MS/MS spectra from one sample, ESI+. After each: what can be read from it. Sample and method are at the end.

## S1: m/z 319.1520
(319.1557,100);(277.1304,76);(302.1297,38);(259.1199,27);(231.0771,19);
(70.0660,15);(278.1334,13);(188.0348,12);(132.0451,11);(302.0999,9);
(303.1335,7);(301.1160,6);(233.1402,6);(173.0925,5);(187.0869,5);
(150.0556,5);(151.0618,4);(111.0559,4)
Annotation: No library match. No formula scored well. Small ions: 151.0618 C6H7N4O+, 111.0559 C5H7N2O+. tR 329 s.

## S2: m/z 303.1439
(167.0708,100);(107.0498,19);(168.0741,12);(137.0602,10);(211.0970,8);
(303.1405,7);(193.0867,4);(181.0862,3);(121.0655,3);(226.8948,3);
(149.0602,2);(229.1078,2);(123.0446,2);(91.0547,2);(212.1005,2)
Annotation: Ion C14H23O7+, likely [M+H]+ of C14H22O7; structure open. tR 325 s.
Fragment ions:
  107.0498: C7H7O+
  137.0602: C8H9O2+
  167.0708: C9H11O3+
  193.0867: C11H13O3+
  211.0970: C11H15O4+

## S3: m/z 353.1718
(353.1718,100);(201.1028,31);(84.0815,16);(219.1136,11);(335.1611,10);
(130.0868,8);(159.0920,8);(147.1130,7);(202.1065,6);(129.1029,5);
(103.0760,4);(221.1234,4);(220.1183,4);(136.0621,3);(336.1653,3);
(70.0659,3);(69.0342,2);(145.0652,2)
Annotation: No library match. Formula candidates: C17H25N2O6+ (65% of fragment height). If right, neutral C17H24N2O6, [M+H]+. Assuming C17H25N2O6+: fragments: 335.1611 C17H23N2O5+, 219.1136 C12H15N2O2+, 201.1028 C12H13N2O+, 159.0920 C10H11N2+, 147.1130 C6H15N2O2+, 145.0652 C10H9O+, 136.0621 C4H10NO4+, 130.0868 C6H12NO2+, 129.1029 C6H13N2O+, 103.0760 C5H11O2+, 84.0815 C5H10N+, 70.0659 C4H8N+, 69.0342 C4H5O+. Precursor loses H2O to 335.1611. tR 323 s.

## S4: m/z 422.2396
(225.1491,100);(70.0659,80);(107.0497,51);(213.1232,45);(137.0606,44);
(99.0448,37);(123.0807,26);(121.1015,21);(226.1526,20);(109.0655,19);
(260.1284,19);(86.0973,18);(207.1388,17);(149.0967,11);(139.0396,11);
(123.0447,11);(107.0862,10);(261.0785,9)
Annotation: Tentative composition C19H36NO9+. tR 322 s.
Fragment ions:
  99.0448: C5H7O2+
  107.0497: C7H7O+
  107.0862: C8H11+
  109.0655: C7H9O+
  121.1015: C9H13+
  123.0447: C7H7O2+
  123.0807: C8H11O+
  137.0606: C8H9O2+
  139.0396: C7H7O3+
  149.0967: C10H13O+
  207.1388: C13H19O2+
  225.1491: C13H21O3+

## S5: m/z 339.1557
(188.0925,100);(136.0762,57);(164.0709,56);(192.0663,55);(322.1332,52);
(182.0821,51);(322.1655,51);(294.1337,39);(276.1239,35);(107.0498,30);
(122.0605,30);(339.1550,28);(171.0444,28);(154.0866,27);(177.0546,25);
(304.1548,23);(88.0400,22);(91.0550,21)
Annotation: Ion C16H23N2O6+, likely [M+H]+ of C16H22N2O6; structure open. tR 322 s.
Fragment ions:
  88.0400: C3H6NO2+
  91.0550: C7H7+
  107.0498: C7H7O+
  122.0605: C7H8NO+
  136.0762: C8H10NO+
  154.0866: C8H12NO2+
  164.0709: C9H10NO2+
  171.0444: C11H7O2+
  182.0821: C9H12NO3+
  188.0925: C8H14NO4+
  192.0663: C10H10NO3+
  276.1239: C15H18NO4+
  339.1550: precursor

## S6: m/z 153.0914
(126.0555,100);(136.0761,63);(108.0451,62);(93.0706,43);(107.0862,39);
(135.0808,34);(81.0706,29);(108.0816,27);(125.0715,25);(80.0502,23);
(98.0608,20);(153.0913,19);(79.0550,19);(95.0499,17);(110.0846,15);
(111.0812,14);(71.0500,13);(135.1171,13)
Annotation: Ion C9H13O2+, likely [M+H]+ of C9H12O2; structure open. tR 326 s.

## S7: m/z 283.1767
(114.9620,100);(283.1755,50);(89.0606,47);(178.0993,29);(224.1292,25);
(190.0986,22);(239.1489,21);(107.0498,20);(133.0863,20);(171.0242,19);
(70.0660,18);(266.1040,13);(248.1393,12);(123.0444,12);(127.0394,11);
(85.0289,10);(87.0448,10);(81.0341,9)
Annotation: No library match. No formula scored well. Precursor loses H2O + NH3 to 248.1393. Small ions: 133.0863 C6H13O3+, 89.0606 C4H9O2+, 81.0341 C5H5O+, 70.0660 C4H8N+. Often a marker: 133.0863 (polyethylene glycol unit), 89.0606 (polyethylene glycol unit), 70.0660 (proline immonium); isomers are possible. tR 327 s.

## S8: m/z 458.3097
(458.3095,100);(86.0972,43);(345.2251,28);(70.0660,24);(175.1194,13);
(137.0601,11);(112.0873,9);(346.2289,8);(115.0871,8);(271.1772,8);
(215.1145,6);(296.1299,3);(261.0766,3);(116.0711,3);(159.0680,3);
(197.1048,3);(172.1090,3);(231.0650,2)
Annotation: Ion C20H40N7O5+, likely [M+H]+ of C20H39N7O5; structure open. tR 325 s.
Fragment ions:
  70.0660: C4H8N+
  86.0972: C5H12N+
  112.0873: C5H10N3+
  115.0871: C5H11N2O+
  116.0711: C5H10NO2+
  137.0601: C8H9O2+
  159.0680: C8H7N4+
  172.1090: C7H14N3O2+
  175.1194: C6H15N4O2+
  197.1048: C8H13N4O2+
  215.1145: C8H15N4O3+
  271.1772: C12H23N4O3+
  458.3095: precursor

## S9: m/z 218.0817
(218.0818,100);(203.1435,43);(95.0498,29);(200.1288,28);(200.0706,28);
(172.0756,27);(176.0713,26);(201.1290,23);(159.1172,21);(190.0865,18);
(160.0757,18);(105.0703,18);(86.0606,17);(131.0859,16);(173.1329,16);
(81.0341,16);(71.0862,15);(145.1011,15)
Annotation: Tentative composition C12H12NO3+. A better scan would help confirm this. tR 321 s.

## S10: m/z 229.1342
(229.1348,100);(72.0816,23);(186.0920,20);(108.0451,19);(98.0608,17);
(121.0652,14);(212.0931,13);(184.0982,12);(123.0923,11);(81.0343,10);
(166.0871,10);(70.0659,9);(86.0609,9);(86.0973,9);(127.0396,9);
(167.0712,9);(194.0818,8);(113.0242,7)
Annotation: Tentative composition C14H17N2O+. This spectrum alone may not be enough to confirm it. tR 329 s.
Fragment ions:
  70.0659: C4H8N+
  72.0816: C4H10N+
  81.0343: C5H5O+
  86.0609: C4H8NO+
  86.0973: C5H12N+
  98.0608: C5H8NO+
  108.0451: C6H6NO+
  121.0652: C8H9O+
  123.0923: C7H11N2+
  186.0920: C12H12NO+
  229.1348: precursor

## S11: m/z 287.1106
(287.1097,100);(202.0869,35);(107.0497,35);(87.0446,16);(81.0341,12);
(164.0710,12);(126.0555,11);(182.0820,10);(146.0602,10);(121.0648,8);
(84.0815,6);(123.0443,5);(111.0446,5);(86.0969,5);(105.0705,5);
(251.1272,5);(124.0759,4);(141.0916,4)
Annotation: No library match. No formula scored well. Small ions: 141.0916 C8H13O2+, 126.0555 C6H8NO2+, 124.0759 C7H10NO+, 123.0443 C7H7O2+, 111.0446 C6H7O2+, 107.0497 C7H7O+, 105.0705 C8H9+, 87.0446 C4H7O2+, 86.0969 C5H12N+, 84.0815 C5H10N+, 81.0341 C5H5O+. Often a marker: 84.0815 (lysine or pipecolate immonium); isomers are possible. tR 321 s.

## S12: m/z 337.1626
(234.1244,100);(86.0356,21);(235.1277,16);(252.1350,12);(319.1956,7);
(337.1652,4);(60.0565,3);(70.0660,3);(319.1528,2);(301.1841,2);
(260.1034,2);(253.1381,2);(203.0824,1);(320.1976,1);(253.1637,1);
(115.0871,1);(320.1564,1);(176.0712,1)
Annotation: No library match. No formula scored well. tR 325 s.

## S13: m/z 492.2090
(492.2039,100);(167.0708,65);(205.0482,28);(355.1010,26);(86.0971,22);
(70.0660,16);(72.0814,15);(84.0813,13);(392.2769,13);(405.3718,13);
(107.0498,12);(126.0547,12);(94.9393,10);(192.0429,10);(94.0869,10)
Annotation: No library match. No formula scored well. Small ions: 107.0498 C7H7O+, 86.0971 C5H12N+, 84.0813 C5H10N+, 72.0814 C4H10N+. Often a marker: 86.0971 (leucine or isoleucine immonium), 84.0813 (lysine or pipecolate immonium); isomers are possible. tR 327 s.

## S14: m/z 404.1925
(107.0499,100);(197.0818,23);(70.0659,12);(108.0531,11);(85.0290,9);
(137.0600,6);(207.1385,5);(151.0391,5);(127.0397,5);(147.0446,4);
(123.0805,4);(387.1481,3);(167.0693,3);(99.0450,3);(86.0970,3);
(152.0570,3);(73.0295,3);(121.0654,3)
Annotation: Tentative composition C18H30NO9+. tR 328 s.
Fragment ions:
  85.0290: C4H5O2+
  107.0499: C7H7O+
  127.0397: C6H7O3+
  137.0600: C8H9O2+
  151.0391: C8H7O3+
  197.0818: C10H13O4+
  207.1385: C13H19O2+

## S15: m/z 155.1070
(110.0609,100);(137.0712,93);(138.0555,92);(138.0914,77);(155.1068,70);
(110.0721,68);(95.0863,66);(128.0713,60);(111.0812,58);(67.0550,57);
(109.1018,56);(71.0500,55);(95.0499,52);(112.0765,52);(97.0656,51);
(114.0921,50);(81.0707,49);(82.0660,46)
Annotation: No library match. No formula scored well. Precursor loses CH2O2 to 109.1018, C2H4O2 to 95.0863. Small ions: 114.0921 C6H12NO+, 112.0765 C6H10NO+, 111.0812 C7H11O+, 110.0721 C5H8N3+, 110.0609 C6H8NO+, 109.1018 C8H13+, 97.0656 C6H9O+, 95.0863 C7H11+, 95.0499 C6H7O+, 82.0660 C5H8N+, 81.0707 C6H9+, 71.0500 C4H7O+, 67.0550 C5H7+. Often a marker: 110.0721 (histidine immonium); isomers are possible. tR 324 s.

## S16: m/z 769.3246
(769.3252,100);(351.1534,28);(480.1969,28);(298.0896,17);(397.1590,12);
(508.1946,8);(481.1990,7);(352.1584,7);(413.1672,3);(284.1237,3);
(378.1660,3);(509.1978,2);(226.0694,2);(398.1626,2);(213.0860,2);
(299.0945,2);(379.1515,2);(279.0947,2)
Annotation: Tentative composition C31H50N6NaO15+. This ion alone may not settle the call. tR 321 s.
Fragment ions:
  213.0860: C7H14N2NaO4+
  226.0694: C8H13NNaO5+
  279.0947: C8H15N4O7+
  284.1237: C10H19N3NaO5+
  298.0896: C8H16N3O9+
  351.1534: C12H23N4O8+
  378.1660: C16H25N3NaO6+
  508.1946: C23H30N3O10+
  769.3252: precursor

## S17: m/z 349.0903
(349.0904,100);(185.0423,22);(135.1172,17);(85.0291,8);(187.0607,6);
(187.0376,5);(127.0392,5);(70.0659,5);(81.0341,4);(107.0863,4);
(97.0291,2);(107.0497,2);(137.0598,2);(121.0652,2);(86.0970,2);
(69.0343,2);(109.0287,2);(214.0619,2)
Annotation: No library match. No formula scored well. Precursor loses C6H10O5 to 187.0376. Small ions: 135.1172 C10H15+, 127.0392 C6H7O3+, 121.0652 C8H9O+, 109.0287 C6H5O2+, 107.0863 C8H11+, 107.0497 C7H7O+, 97.0291 C5H5O2+, 86.0970 C5H12N+, 85.0291 C4H5O2+, 81.0341 C5H5O+, 70.0659 C4H8N+, 69.0343 C4H5O+. Often a marker: 70.0659 (proline immonium); isomers are possible. tR 326 s.

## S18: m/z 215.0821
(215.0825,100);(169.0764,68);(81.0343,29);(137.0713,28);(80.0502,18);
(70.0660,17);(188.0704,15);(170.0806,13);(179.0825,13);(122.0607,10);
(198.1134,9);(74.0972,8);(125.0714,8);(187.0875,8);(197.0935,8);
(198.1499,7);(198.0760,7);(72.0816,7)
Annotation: Ion C12H11N2O2+, likely [M+H]+ of C12H10N2O2; structure open. tR 324 s.

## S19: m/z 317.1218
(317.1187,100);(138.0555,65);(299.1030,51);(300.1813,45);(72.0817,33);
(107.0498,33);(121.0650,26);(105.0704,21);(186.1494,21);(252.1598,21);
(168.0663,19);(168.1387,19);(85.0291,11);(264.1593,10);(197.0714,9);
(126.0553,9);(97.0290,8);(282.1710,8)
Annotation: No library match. No formula scored well. Small ions: 168.0663 C8H10NO3+, 138.0555 C7H8NO2+, 126.0553 C6H8NO2+, 121.0650 C8H9O+, 107.0498 C7H7O+, 105.0704 C8H9+, 97.0290 C5H5O2+, 85.0291 C4H5O2+. tR 323 s.

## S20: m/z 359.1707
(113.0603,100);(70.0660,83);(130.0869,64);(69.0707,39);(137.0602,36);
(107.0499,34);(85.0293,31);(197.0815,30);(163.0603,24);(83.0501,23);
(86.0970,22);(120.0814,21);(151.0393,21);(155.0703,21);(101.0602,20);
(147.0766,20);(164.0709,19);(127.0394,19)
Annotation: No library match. No formula scored well. Small ions: 130.0869 C6H12NO2+, 127.0394 C6H7O3+, 120.0814 C8H10N+, 113.0603 C6H9O2+, 107.0499 C7H7O+, 101.0602 C5H9O2+, 86.0970 C5H12N+, 85.0293 C4H5O2+, 70.0660 C4H8N+, 69.0707 C5H9+. Often a marker: 120.0814 (phenylalanine immonium), 86.0970 (leucine or isoleucine immonium), 70.0660 (proline immonium); isomers are possible. tR 324 s.

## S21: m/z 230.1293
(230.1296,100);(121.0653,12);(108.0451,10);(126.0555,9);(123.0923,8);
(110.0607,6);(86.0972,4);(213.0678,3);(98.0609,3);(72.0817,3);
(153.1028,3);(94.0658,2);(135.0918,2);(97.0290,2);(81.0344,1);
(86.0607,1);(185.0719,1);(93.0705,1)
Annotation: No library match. No formula scored well. Precursor loses C2H7N to 185.0719. Small ions: 123.0923 C7H11N2+, 121.0653 C8H9O+, 110.0607 C6H8NO+, 108.0451 C6H6NO+, 98.0609 C5H8NO+, 94.0658 C6H8N+, 93.0705 C7H9+, 86.0972 C5H12N+, 86.0607 C4H8NO+, 81.0344 C5H5O+. Often a marker: 86.0972 (leucine or isoleucine immonium); isomers are possible. tR 325 s.

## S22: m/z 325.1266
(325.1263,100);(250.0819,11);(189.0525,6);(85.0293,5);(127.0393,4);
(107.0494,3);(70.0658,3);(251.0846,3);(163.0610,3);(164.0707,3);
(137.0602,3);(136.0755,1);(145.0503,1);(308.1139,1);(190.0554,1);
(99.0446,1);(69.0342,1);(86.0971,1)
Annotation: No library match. No formula scored well. Small ions: 163.0610 C6H11O5+, 145.0503 C6H9O4+, 127.0393 C6H7O3+, 107.0494 C7H7O+, 99.0446 C5H7O2+, 86.0971 C5H12N+, 85.0293 C4H5O2+, 70.0658 C4H8N+, 69.0342 C4H5O+. Often a marker: 163.0610 (hexose oxonium), 70.0658 (proline immonium); isomers are possible. tR 326 s.

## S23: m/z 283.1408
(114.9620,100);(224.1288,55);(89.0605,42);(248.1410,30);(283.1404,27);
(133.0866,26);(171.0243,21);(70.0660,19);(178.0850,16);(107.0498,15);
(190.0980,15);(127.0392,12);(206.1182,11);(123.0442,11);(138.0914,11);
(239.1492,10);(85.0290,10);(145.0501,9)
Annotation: Tentative composition C12H19N4O4+. This spectrum alone may not be enough to confirm it. tR 325 s.

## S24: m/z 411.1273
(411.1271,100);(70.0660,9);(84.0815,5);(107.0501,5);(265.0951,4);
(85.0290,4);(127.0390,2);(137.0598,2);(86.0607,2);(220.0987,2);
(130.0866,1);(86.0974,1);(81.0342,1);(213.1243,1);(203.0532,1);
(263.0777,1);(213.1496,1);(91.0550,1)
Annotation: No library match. No formula scored well. Small ions: 130.0866 C6H12NO2+, 107.0501 C7H7O+, 91.0550 C7H7+, 86.0607 C4H8NO+, 85.0290 C4H5O2+, 84.0815 C5H10N+, 81.0342 C5H5O+. Often a marker: 84.0815 (lysine or pipecolate immonium); isomers are possible. tR 330 s.

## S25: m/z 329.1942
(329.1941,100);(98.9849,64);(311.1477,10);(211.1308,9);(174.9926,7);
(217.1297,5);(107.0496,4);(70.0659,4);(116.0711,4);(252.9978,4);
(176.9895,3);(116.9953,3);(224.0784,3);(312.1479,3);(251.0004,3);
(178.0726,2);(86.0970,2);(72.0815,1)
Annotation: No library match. No formula scored well. Small ions: 116.0711 C5H10NO2+, 107.0496 C7H7O+, 70.0659 C4H8N+. tR 323 s.

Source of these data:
Organism: Cyrtopodium glutiniferum
Acquired on: Q Exactive Plus
Preparation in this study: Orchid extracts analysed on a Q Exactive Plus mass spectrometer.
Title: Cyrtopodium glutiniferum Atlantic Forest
